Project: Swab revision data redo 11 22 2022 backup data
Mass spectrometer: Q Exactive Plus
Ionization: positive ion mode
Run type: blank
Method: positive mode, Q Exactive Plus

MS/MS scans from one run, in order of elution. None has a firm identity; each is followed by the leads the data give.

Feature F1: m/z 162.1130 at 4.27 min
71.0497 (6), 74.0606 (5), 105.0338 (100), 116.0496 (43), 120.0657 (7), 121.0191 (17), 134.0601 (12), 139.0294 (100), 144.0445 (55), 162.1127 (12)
Tentative composition C7H16NO3+. Another ion of the same compound would help confirm this.

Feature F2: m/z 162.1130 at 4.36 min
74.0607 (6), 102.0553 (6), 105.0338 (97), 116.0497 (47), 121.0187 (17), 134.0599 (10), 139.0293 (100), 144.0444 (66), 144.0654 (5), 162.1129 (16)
Tentative composition C7H16NO3+. Another ion of the same compound would help confirm this.

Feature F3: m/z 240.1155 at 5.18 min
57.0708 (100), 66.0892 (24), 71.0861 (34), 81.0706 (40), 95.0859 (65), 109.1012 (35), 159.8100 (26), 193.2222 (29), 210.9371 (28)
Tentative composition C13H19ClNO+. Confidence 0.80.
Annotated peaks: 57.0708 C4H9+ | 71.0861 C5H11+ | 81.0706 C6H9+ | 95.0859 C7H11+ | 109.1012 C8H13+

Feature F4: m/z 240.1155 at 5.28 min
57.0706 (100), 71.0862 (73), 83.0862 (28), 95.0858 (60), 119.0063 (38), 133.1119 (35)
Ion formula C13H19ClNO+; adduct and structure open. This scan alone may not settle the call. Confidence 0.95.
Annotated peaks: 57.0706 C4H9+ | 71.0862 C5H11+ | 83.0862 C6H11+ | 95.0858 C7H11+

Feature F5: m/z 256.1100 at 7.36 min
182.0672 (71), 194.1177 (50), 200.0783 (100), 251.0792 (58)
Tentative composition C13H19ClNO2+. This scan alone may not settle the call.

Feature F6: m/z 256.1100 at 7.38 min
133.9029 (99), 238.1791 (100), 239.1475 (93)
Tentative composition C13H19ClNO2+.

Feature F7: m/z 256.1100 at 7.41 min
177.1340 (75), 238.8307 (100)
Tentative composition C13H19ClNO2+. This scan alone may not settle the call.

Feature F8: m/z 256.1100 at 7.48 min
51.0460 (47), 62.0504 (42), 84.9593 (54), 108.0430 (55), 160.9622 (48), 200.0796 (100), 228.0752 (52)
Tentative composition C13H19ClNO2+. This scan alone may not settle the call.

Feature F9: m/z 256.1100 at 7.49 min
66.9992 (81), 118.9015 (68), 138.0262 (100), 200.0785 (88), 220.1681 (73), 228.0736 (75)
Tentative composition C13H19ClNO2+. This scan alone may not settle the call.

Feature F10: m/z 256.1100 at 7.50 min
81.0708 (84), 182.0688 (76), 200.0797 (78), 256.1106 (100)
Tentative composition C13H19ClNO2+. This scan alone may not settle the call.

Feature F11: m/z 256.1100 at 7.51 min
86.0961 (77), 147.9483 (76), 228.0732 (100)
Tentative composition C13H19ClNO2+. This scan alone may not settle the call.

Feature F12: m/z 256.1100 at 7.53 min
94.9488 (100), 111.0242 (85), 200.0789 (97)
Tentative composition C13H19ClNO2+. This scan alone may not settle the call.

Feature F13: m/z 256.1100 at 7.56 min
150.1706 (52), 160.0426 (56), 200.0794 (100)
Tentative composition C13H19ClNO2+. This scan alone may not settle the call.

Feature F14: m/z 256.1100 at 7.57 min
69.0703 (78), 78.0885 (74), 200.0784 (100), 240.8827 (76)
Tentative composition C13H19ClNO2+. This scan alone may not settle the call.

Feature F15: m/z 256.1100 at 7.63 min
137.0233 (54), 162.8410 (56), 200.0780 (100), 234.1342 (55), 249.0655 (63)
Tentative composition C13H19ClNO2+. This scan alone may not settle the call.

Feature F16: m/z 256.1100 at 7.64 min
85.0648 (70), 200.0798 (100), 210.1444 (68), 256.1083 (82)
Tentative composition C13H19ClNO2+. This scan alone may not settle the call.

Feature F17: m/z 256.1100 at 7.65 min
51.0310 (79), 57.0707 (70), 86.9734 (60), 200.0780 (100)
Tentative composition C13H19ClNO2+. This scan alone may not settle the call.

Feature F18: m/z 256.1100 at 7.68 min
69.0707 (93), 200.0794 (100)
Tentative composition C13H19ClNO2+. This scan alone may not settle the call.

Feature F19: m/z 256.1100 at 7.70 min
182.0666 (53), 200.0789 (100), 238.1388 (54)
Tentative composition C13H19ClNO2+. This scan alone may not settle the call.

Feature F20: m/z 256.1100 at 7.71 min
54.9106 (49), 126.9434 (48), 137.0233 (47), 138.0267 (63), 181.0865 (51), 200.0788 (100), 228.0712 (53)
Tentative composition C13H19ClNO2+. This scan alone may not settle the call.

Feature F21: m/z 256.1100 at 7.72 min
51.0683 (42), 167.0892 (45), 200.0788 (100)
Tentative composition C13H19ClNO2+. This scan alone may not settle the call.

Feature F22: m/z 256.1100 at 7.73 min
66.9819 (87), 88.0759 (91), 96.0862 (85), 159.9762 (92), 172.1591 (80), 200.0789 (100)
Tentative composition C13H19ClNO2+. This scan alone may not settle the call.

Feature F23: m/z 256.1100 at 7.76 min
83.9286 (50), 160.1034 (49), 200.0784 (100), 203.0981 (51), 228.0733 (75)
Tentative composition C13H19ClNO2+. This scan alone may not settle the call.

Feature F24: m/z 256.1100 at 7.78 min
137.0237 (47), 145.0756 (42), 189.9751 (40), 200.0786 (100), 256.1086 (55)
Tentative composition C13H19ClNO2+. This scan alone may not settle the call.

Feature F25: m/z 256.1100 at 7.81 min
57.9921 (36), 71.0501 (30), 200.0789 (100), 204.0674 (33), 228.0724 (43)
Tentative composition C13H19ClNO2+. This scan alone may not settle the call.

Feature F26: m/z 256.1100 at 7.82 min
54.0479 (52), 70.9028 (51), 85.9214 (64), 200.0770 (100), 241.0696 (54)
Tentative composition C13H19ClNO2+. This scan alone may not settle the call.

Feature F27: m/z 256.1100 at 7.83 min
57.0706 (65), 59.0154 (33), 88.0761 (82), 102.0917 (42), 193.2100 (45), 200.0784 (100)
Ion C13H19ClNO2+, likely [M+H]+ of C13H18ClNO2; structure open. This scan alone may not settle the call. Confidence 0.71.
Annotated peaks: 57.0706 C4H9+ | 88.0761 C4H10NO+ | 102.0917 C5H12NO+

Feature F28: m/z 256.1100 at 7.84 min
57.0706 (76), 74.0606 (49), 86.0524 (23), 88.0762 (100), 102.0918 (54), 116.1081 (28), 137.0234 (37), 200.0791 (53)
Ion C13H19ClNO2+, likely [M+H]+ of C13H18ClNO2; structure open. This scan alone may not settle the call. Confidence 0.70.
Annotated peaks: 57.0706 C4H9+ | 74.0606 C3H8NO+ | 88.0762 C4H10NO+ | 102.0918 C5H12NO+ | 116.1081 C6H14NO+

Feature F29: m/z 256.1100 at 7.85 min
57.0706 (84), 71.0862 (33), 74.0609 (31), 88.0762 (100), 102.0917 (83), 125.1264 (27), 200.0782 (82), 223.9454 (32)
Tentative composition C13H19ClNO2+. This scan alone may not settle the call. Confidence 0.77.
Annotated peaks: 57.0706 C4H9+ | 71.0862 C5H11+ | 74.0609 C3H8NO+ | 88.0762 C4H10NO+ | 102.0917 C5H12NO+

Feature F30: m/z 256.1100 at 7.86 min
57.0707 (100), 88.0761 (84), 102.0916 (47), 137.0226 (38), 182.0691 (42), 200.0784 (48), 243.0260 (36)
Ion C13H19ClNO2+, likely [M+H]+ of C13H18ClNO2; structure open. This scan alone may not settle the call. Confidence 0.72.
Annotated peaks: 57.0707 C4H9+ | 88.0761 C4H10NO+ | 102.0916 C5H12NO+

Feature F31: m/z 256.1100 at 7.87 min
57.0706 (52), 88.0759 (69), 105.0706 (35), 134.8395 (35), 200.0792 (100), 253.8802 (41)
Tentative composition C13H19ClNO2+. This scan alone may not settle the call.

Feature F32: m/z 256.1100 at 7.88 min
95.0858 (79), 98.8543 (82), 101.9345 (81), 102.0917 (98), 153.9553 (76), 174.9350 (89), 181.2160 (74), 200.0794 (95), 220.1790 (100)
Tentative composition C13H19ClNO2+. This scan alone may not settle the call.

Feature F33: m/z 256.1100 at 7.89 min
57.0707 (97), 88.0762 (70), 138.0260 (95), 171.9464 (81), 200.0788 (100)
Tentative composition C13H19ClNO2+. This scan alone may not settle the call.

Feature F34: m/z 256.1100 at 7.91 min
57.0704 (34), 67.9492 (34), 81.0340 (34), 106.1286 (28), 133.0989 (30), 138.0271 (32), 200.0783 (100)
Tentative composition C13H19ClNO2+. This scan alone may not settle the call.
